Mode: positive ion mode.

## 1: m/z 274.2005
95.0490	4
95.0852	3
97.0647	4	C6H9O+
97.1010	5	C7H13+
99.0439	5	C5H7O2+
101.0595	2
107.0853	3
109.0647	2
111.0803	2
125.0595	2
125.0960	5
127.0754	3
139.0753	2
141.0546	6	C7H9O3+
177.1274	2
179.1063	3
181.0860	4
199.0965	2
205.1221	6
215.1275	100	C11H19O4+ (C3H9N lost)
216.1309	14
221.1167	3
223.1325	9
239.1272	4
241.1430	9
259.1528	3
274.2004	41	C14H28NO4+ precursor
Likely formula C14H28NO4 ([M]+, ion C14H28NO4+). RT 2.1 min.
Structure candidates for C14H28NO4 [M]+, most likely first: 0.11 2-(8-carboxyoctanoyloxy)ethyl-trimethylazanium, C[N+](C)(C)CCOC(=O)CCCCCCCC(=O)O (in silico); 0.89 not listed

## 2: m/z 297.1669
71.0499	3	C4H7O+
81.0707	2	C6H9+
93.0707	3	C7H9+
95.0490	4	C6H7O+
95.0862	2	C7H11+
97.0291	2	C5H5O2+
97.0648	3	C6H9O+
99.0439	7	C5H7O2+
107.0500	2	C7H7O+
107.0866	2	C8H11+
109.0648	4	C7H9O+
111.0815	2	C7H11O+
123.0436	2	C7H7O2+
123.0804	3
125.0608	2	C7H9O2+
125.0975	2
127.1133	3
135.0804	3
137.0235	6
137.0977	2
149.0613	2
151.0768	2
151.1134	2
153.0930	2
155.1086	2
165.0930	2
167.0699	2
181.0493	9
181.0878	2
195.1041	2
232.9312	2
235.1343	2
263.1320	2
279.1247	4
281.1362	4	C13H22NaO5+ (CH4 lost)
297.1653	100	C14H26NaO5+ precursor
Ion formula probably C14H26NaO5+. RT 2.1 min.

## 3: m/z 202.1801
71.0857	3
143.1066	100	C8H15O2+ (C3H9N lost)
144.1099	11
202.1800	17	C11H24NO2+ precursor
Tentatively Hexanoylcholine, CCCCCC(=O)OCC[N+](C)(C)C (C11H24NO2, [M]+). Class: Organonitrogen compounds. RT 2.1 min.
Structure candidates for C11H24NO2 [M]+, most likely first: 0.51 Hexanoylcholine, CCCCCC(=O)OCC[N+](C)(C)C; 0.49 not listed

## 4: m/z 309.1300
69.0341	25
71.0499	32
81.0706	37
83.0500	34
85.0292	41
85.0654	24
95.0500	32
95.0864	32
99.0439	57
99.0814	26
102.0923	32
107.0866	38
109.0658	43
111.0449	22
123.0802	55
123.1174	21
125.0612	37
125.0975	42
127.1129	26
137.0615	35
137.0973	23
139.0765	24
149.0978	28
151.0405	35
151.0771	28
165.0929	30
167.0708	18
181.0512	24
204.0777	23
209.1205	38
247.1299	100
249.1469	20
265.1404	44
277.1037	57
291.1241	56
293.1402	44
Losses from the precursor: CH4O to 277.1037, CO2 to 265.1404. By mass alone: 137.0973 C9H13O+, 127.1129 C8H15O+, 123.1174 C9H15+, 111.0449 C6H7O2+, 109.0658 C7H9O+, 107.0866 C8H11+, 102.0923 C5H12NO+, 99.0814 C6H11O+, 95.0864 C7H11+, 95.0500 C6H7O+, 85.0292 C4H5O2+, 81.0706 C6H9+. RT 2.1 min.

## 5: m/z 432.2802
69.0336	6	C4H5O+
85.0283	11	C4H5O2+
87.0440	14	C4H7O2+
89.0596	100	C4H9O2+
90.0629	4
97.0283	12	C5H5O2+
107.0713	2
115.0389	21	C5H7O3+
117.0909	3
127.0389	5	C6H7O3+
133.0496	18	C5H9O4+
133.0859	72	C6H13O3+
134.0893	4
145.0494	8	C6H9O4+
150.0779	2
151.0387	5	C8H7O3+
163.0626	2
177.1120	17	C8H17O4+
181.0519	2
221.1386	4
303.0857	4
415.2535	15	C18H39O10+ (NH3 lost)
416.2578	4
Likely Nonaethylene glycol, OCCOCCOCCOCCOCCOCCOCCOCCOCCO (C18H38O10, [M+NH4]+). Class: Organooxygen compounds. RT 2.1 min.
Structure candidates for C18H38O10 [M+NH4]+, most likely first: 0.84 Nonaethylene glycol, OCCOCCOCCOCCOCCOCCOCCOCCOCCO; 0.16 not listed

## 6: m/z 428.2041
60.0811	4	C3H10N+
86.0963	13	C5H12N+
104.1068	91	C5H14NO+
105.1103	5
124.9997	6	C2H6O4P+
125.0961	2
146.0604	2
181.0497	2
184.0732	100	C5H15NO4P+
185.0766	7
219.1017	2
233.1165	4	C14H17O3+
245.1376	3
251.1266	3
410.1925	5	C17H33NO8P+ (H2O lost)
428.2020	21	C17H35NO9P+ precursor
Likely the lipid LPC 9:1;O2 (C17H34NO9P, [M+H]+). RT 2.1 min.

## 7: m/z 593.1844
109.8462	2
123.0450	3	C7H7O2+
123.9690	2
167.0717	8
181.0517	10
205.0474	37	C9H10NaO4+
206.0542	3
219.0639	2
233.0453	12	C12H9O5+
247.0589	2
249.1144	3
250.0845	16
251.0923	11	C13H15O5+
251.8374	2
281.1397	3	C15H21O5+
301.1105	9	C10H21O10+
309.1341	3	C16H21O6+
319.1171	2
323.1471	3
365.0898	11	C10H21O14+
539.0435	3
593.1827	100	C26H34NaO14+ precursor
Likely formula C26H34O14 ([M+Na]+, ion C26H34NaO14+). This scan alone may not settle the call. RT 2.1 min.

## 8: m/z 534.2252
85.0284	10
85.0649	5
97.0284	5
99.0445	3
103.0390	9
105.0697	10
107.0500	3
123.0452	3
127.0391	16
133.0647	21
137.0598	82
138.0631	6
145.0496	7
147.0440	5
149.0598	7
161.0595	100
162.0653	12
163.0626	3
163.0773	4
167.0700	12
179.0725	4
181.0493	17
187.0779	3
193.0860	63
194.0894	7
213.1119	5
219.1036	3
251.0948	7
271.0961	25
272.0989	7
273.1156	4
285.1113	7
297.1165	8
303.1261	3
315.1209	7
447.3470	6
By mass alone: 105.0697 C8H9+, 103.0390 C4H7O3+, 85.0284 C4H5O2+. RT 2.1 min.

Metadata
Species: Homo sapiens
Acquired on: Q Exactive
Preparation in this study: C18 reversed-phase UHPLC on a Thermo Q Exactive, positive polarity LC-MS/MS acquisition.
Material: feces
Method: C18 RP-UHPLC, positive mode, Q Exactive
Dataset: ONR HumanStudy
MassIVE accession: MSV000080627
